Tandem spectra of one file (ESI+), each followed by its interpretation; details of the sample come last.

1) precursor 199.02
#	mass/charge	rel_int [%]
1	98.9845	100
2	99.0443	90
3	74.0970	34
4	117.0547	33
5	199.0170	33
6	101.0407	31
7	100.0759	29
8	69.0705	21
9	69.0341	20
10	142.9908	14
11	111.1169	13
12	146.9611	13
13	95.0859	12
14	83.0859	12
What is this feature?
Low-mass fragments fit 99.0443 C5H7O2+, 69.0341 C4H5O+. Elutes at 2.9 min.

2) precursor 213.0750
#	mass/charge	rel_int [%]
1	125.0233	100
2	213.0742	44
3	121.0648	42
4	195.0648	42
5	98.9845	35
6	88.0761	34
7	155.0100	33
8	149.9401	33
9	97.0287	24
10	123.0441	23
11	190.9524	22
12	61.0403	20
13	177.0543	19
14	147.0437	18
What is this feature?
Low-mass fragments fit 125.0233 C6H5O3+, 123.0441 C7H7O2+, 121.0648 C8H9O+, 97.0287 C5H5O2+. Elutes at 3.0 min.

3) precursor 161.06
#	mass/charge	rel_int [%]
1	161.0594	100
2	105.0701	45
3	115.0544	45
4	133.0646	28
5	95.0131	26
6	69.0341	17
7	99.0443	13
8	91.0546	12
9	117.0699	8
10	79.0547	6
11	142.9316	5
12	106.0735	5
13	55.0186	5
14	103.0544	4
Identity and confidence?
Low-mass fragments fit 117.0699 C9H9+, 115.0544 C9H7+, 105.0701 C8H9+, 103.0544 C8H7+, 95.0131 C5H3O2+, 91.0546 C7H7+, 79.0547 C6H7+, 69.0341 C4H5O+. Often a marker: 91.0546 (benzyl or tropylium); isomers are possible. Elutes at 2.9 min.

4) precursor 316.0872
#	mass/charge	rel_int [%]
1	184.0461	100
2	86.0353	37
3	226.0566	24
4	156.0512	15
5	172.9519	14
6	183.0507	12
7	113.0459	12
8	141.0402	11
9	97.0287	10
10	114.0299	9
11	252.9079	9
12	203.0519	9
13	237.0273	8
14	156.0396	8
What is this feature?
Low-mass fragments fit 97.0287 C5H5O2+. Elutes at 2.8 min.

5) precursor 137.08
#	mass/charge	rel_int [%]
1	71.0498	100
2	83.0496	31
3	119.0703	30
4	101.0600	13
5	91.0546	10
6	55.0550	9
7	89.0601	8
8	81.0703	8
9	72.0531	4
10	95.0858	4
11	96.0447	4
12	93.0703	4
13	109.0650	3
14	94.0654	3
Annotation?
Low-mass fragments fit 119.0703 C5H11O3+, 89.0601 C4H9O2+, 71.0498 C4H7O+. Elutes at 2.9 min.

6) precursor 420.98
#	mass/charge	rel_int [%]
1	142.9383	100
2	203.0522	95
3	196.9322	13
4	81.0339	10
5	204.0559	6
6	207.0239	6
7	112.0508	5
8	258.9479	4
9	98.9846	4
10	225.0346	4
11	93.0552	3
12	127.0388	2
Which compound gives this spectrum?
Low-mass fragments fit 112.0508 C4H6N3O+, 81.0339 C5H5O+. Elutes at 2.9 min.

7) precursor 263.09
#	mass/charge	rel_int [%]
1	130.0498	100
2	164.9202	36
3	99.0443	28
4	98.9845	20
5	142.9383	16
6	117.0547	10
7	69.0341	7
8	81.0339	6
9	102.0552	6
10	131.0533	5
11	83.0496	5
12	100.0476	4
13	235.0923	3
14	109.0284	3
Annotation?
Low-mass fragments fit 130.0498 C5H8NO3+, 117.0547 C5H9O3+, 102.0552 C4H8NO2+, 99.0443 C5H7O2+, 81.0339 C5H5O+, 69.0341 C4H5O+. Elutes at 3.0 min.

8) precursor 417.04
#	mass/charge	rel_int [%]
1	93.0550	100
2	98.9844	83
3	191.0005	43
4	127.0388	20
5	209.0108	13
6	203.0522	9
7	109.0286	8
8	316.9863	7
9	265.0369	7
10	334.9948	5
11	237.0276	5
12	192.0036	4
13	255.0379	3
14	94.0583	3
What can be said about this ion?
Low-mass fragments fit 109.0286 C6H5O2+, 93.0550 C3H9O3+. Elutes at 2.9 min.

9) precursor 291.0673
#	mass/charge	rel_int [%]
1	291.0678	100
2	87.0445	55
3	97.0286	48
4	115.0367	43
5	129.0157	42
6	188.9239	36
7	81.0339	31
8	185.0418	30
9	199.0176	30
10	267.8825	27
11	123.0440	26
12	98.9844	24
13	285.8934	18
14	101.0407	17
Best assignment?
Low-mass fragments fit 123.0440 C7H7O2+, 97.0286 C5H5O2+, 87.0445 C4H7O2+, 81.0339 C5H5O+. Elutes at 2.9 min.

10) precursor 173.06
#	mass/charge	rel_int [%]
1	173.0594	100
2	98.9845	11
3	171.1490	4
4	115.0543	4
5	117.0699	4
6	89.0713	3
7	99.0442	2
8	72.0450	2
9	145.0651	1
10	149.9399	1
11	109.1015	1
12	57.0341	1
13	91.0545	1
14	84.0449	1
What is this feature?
Low-mass fragments fit 117.0699 C9H9+, 115.0543 C9H7+, 91.0545 C7H7+. Elutes at 2.9 min.

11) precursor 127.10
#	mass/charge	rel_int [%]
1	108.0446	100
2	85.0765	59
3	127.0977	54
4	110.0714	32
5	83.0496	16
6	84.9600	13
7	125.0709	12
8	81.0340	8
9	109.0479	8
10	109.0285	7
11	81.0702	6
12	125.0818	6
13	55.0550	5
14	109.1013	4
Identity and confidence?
Low-mass fragments fit 85.0765 C4H9N2+, 83.0496 C5H7O+, 81.0702 C6H9+, 55.0550 C4H7+. Elutes at 3.0 min.

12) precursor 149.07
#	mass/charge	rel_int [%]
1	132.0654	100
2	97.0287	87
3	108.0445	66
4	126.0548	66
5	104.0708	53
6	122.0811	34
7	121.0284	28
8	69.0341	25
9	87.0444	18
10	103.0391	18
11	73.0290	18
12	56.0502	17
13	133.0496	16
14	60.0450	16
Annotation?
Low-mass fragments fit 132.0654 C5H10NO3+, 108.0445 C6H6NO+, 104.0708 C4H10NO2+, 103.0391 C4H7O3+, 87.0444 C4H7O2+, 73.0290 C3H5O2+, 69.0341 C4H5O+, 60.0450 C2H6NO+, 56.0502 C3H6N+. Elutes at 3.0 min.

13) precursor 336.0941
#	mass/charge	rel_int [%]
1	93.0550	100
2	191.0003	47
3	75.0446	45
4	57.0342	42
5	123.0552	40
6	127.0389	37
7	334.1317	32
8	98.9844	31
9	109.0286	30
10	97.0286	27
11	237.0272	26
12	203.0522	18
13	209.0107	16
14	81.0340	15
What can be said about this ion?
Low-mass fragments fit 123.0552 C6H7N2O+, 109.0286 C6H5O2+, 97.0286 C5H5O2+, 93.0550 C3H9O3+, 81.0340 C5H5O+, 75.0446 C3H7O2+, 57.0342 C3H5O+. Elutes at 2.9 min.

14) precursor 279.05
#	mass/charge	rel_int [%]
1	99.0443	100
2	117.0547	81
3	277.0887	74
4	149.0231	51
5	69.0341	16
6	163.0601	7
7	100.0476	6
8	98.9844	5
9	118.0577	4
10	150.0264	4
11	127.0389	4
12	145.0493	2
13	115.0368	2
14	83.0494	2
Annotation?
Low-mass fragments fit 99.0443 C5H7O2+, 69.0341 C4H5O+. Elutes at 2.8 min.

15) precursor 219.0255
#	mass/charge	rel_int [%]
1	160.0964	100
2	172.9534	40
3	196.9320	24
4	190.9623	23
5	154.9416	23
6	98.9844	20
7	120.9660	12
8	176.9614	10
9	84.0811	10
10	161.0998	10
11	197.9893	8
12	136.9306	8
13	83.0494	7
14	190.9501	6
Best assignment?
Low-mass fragments fit 83.0494 C5H7O+. Elutes at 2.9 min.

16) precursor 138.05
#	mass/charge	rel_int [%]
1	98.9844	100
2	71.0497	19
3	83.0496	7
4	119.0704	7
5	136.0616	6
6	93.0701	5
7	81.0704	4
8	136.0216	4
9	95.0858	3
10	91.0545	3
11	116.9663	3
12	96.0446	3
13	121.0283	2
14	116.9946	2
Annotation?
Not annotated. Elutes at 2.9 min.

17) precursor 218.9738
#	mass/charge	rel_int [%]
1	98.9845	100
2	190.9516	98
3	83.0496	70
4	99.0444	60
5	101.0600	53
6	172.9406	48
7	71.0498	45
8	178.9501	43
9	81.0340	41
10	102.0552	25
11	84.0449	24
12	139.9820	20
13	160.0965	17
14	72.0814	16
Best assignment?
No confident match or formula. Elutes at 3.0 min.

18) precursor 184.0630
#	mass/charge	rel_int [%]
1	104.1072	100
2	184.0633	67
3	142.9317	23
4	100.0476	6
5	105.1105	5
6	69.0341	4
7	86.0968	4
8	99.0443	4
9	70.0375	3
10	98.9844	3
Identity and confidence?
Low-mass fragments fit 104.1072 C5H14NO+. Often a marker: 104.1072 (choline); isomers are possible. Elutes at 2.8 min.

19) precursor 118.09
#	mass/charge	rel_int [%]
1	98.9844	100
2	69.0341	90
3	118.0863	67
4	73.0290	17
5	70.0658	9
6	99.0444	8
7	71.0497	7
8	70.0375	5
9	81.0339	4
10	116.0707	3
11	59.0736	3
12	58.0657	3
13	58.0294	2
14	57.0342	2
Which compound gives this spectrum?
Unknown. Elutes at 2.9 min.

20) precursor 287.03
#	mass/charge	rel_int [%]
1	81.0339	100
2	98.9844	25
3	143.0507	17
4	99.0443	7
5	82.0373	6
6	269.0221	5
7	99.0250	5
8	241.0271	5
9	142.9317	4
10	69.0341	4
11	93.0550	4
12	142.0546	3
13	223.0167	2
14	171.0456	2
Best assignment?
Low-mass fragments fit 99.0443 C5H7O2+, 81.0339 C5H5O+. Elutes at 2.9 min.

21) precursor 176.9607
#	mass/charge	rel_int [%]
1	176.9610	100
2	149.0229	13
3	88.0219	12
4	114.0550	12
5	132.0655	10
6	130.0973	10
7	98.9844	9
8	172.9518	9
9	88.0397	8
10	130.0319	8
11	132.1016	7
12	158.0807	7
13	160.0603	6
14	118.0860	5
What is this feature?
Not annotated. Elutes at 2.8 min.

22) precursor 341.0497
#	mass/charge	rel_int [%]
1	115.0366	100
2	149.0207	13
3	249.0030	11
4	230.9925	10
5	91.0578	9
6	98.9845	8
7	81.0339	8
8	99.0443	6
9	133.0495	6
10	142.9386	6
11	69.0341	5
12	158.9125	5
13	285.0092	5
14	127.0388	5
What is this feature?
Low-mass fragments fit 99.0443 C5H7O2+, 81.0339 C5H5O+, 69.0341 C4H5O+. Elutes at 2.9 min.

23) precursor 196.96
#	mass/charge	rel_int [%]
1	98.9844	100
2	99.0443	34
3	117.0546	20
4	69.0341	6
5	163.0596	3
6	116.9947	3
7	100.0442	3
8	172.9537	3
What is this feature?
The ion at 98.9844 would be the monomer if this is a proton-bound dimer. Elutes at 2.9 min.

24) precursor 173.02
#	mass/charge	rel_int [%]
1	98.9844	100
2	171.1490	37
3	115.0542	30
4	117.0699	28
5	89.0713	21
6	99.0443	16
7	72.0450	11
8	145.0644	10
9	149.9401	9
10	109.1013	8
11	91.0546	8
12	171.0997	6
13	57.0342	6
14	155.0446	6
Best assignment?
Not annotated. Elutes at 2.9 min.

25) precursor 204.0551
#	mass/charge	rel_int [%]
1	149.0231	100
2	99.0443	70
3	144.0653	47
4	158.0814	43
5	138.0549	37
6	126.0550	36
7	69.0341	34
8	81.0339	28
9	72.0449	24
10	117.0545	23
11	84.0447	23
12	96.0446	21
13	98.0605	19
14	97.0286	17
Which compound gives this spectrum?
Low-mass fragments fit 158.0814 C7H12NO3+, 138.0549 C7H8NO2+, 126.0550 C6H8NO2+, 99.0443 C5H7O2+, 98.0605 C5H8NO+, 97.0286 C5H5O2+, 96.0446 C5H6NO+, 84.0447 C4H6NO+, 81.0339 C5H5O+, 72.0449 C3H6NO+, 69.0341 C4H5O+. Often a marker: 84.0447 (glutamate or glutamine fragment); isomers are possible. Elutes at 2.9 min.

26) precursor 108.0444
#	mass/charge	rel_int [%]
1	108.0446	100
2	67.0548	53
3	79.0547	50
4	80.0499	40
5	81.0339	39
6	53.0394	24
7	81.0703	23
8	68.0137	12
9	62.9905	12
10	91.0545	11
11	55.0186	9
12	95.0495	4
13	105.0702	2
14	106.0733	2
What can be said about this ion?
Low-mass fragments fit 81.0339 C5H5O+, 80.0499 C5H6N+, 68.0137 C3H2NO+, 55.0186 C3H3O+. Elutes at 2.9 min.

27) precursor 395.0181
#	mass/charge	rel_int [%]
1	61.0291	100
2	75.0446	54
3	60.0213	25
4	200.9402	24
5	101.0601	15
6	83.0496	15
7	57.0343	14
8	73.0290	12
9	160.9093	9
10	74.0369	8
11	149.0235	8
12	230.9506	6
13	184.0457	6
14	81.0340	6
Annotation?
Low-mass fragments fit 101.0601 C5H9O2+, 83.0496 C5H7O+, 81.0340 C5H5O+, 75.0446 C3H7O2+, 73.0290 C3H5O2+, 61.0291 C2H5O2+. Elutes at 3.0 min.

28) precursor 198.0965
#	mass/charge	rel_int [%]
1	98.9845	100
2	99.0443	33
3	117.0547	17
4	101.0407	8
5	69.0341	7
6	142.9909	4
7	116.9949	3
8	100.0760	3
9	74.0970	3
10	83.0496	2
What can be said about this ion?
Low-mass fragments fit 69.0341 C4H5O+. Elutes at 2.9 min.

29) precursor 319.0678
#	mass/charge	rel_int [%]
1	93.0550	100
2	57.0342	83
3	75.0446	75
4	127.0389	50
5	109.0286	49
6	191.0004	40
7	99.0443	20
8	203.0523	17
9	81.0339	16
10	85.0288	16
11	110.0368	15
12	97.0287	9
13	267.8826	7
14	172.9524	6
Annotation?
Low-mass fragments fit 127.0389 C6H7O3+, 109.0286 C6H5O2+, 99.0443 C5H7O2+, 97.0287 C5H5O2+, 93.0550 C3H9O3+, 85.0288 C4H5O2+, 81.0339 C5H5O+, 75.0446 C3H7O2+, 57.0342 C3H5O+. Elutes at 2.9 min.

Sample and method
Source: Nostoc punctiforme
Acquired on: Q Exactive
Preparation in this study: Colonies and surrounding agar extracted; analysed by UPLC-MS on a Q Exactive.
This injection: extract: colony and surrounding agar; strain: ATCC 29133 (PCC 73102); medium: BG110 agar (no nitrogen); genotype: pks2 knockout
Study: Nostoc punctiforme ATCC 29133
Repository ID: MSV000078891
